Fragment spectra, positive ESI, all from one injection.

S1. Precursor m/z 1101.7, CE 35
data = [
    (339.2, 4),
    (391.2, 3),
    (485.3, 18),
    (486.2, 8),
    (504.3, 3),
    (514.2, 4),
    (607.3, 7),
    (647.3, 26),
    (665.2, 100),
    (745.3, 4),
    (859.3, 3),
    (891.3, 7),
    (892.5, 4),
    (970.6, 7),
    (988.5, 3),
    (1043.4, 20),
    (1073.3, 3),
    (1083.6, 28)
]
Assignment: Tentatively Aureobasidin A, CCC(C)C1NC(=O)C2CCCN2C(=O)C(Cc2ccccc2)N(C)C(=O)C(Cc2ccccc2)NC(=O)C(C(C)C)N(C)C(=O)C(C(C)CC)OC(=O)C(C(C)(C)O)N(C)C(=O)C(CC(C)C)NC(=O)C(C(C)C)N(C)C1=O or a related isomer (C60H92N8O11, [M+H]+). tR 409 s.
Structure candidates for C60H92N8O11 [M+H]+, most likely first: 0.56 Aureobasidin A, CCC(C)C1NC(=O)C2CCCN2C(=O)C(Cc2ccccc2)N(C)C(=O)C(Cc2ccccc2)NC(=O)C(C(C)C)N(C)C(=O)C(C(C)CC)OC(=O)C(C(C)(C)O)N(C)C(=O)C(CC(C)C)NC(=O)C(C(C)C)N(C)C1=O | 0.05 CCC(C)C1OC(=O)C(C(C)(C)O)N(C)C(=O)C(CC(C)C)NC(=O)C(C(C)C)N(C)C(=O)C(CC(C)C)NC(=O)C2CCCN2C(=O)C(Cc2ccccc2)N(C)C(=O)C(Cc2ccccc2)NC(=O)C(C(C)C)N(C)C1=O | 0.39 none of these

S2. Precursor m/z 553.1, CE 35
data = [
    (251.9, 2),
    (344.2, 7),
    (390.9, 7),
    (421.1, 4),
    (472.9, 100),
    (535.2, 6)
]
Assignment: Reads as inorganic or metal-containing ion. tR 413 s.

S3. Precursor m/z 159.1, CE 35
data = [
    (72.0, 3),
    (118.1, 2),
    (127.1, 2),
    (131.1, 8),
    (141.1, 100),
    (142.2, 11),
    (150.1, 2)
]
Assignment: The ion is C7H15N2O2+. A better scan would help confirm this. tR 424 s.

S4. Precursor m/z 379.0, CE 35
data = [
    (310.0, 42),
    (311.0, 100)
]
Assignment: Reads as inorganic or metal-containing ion. A better scan would help confirm this. tR 425 s.

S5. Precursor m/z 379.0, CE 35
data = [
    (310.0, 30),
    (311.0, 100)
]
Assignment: Reads as inorganic or metal-containing ion. A better scan would help confirm this. tR 431 s.

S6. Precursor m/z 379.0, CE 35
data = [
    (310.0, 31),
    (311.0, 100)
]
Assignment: Reads as inorganic or metal-containing ion. A better scan would help confirm this. tR 434 s.

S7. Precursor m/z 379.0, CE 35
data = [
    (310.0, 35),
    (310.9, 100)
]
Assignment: Reads as inorganic or metal-containing ion. A better scan would help confirm this. tR 437 s.

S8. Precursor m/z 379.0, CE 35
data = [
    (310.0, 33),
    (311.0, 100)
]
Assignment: Reads as inorganic or metal-containing ion. A better scan would help confirm this. tR 439 s.

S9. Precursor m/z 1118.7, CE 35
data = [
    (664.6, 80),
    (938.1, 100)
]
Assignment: Ion formula probably C60H96N9O11+. Another ion of the same compound would help confirm this. tR 465 s.

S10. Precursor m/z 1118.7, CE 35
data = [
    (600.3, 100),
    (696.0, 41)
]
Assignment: Ion formula probably C60H96N9O11+. Another ion of the same compound would help confirm this. tR 469 s.

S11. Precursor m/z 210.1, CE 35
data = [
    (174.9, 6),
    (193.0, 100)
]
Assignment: Reads as inorganic or metal-containing ion. A better scan would help confirm this. tR 470 s.

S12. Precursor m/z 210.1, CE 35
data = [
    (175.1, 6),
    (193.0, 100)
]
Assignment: Reads as inorganic or metal-containing ion. A better scan would help confirm this. tR 471 s.

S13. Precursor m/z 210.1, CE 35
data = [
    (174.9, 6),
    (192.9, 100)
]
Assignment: Reads as inorganic or metal-containing ion. A better scan would help confirm this. tR 473 s.

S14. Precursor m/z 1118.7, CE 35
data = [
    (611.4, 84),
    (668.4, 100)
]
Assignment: Ion formula probably C60H96N9O11+. Another ion of the same compound would help confirm this. tR 473 s.

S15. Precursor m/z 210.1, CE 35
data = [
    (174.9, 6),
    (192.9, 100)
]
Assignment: Reads as inorganic or metal-containing ion. A better scan would help confirm this. tR 475 s.

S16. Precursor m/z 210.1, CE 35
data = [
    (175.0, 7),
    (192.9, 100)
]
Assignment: Reads as inorganic or metal-containing ion. A better scan would help confirm this. tR 477 s.

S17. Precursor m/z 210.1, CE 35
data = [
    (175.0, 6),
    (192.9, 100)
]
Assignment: Reads as inorganic or metal-containing ion. A better scan would help confirm this. tR 479 s.

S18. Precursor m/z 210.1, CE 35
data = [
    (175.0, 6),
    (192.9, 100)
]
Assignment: Reads as inorganic or metal-containing ion. A better scan would help confirm this. tR 481 s.

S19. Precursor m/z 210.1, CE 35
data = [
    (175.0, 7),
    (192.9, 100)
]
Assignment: Reads as inorganic or metal-containing ion. A better scan would help confirm this. tR 483 s.

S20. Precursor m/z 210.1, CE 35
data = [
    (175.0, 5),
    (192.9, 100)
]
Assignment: Reads as inorganic or metal-containing ion. A better scan would help confirm this. tR 485 s.

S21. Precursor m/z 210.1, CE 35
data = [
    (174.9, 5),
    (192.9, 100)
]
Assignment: Reads as inorganic or metal-containing ion. A better scan would help confirm this. tR 486 s.

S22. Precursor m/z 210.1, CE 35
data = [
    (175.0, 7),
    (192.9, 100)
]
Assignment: Reads as inorganic or metal-containing ion. A better scan would help confirm this. tR 488 s.

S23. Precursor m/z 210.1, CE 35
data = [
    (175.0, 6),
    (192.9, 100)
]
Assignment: Reads as inorganic or metal-containing ion. A better scan would help confirm this. tR 491 s.

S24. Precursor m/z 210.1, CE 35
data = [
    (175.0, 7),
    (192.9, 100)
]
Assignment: Reads as inorganic or metal-containing ion. A better scan would help confirm this. tR 493 s.

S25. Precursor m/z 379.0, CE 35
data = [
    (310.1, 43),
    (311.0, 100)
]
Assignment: Reads as inorganic or metal-containing ion. A better scan would help confirm this. tR 541 s.

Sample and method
Organism listed for the study: Brassica oleracea var. capitata
Mass spectrometer: LTQ-FT (Thermo Fisher Scientific)
Run details: cultivar: T-767; organism: Brassica oleracea var. capitata; tissue: leaf
Data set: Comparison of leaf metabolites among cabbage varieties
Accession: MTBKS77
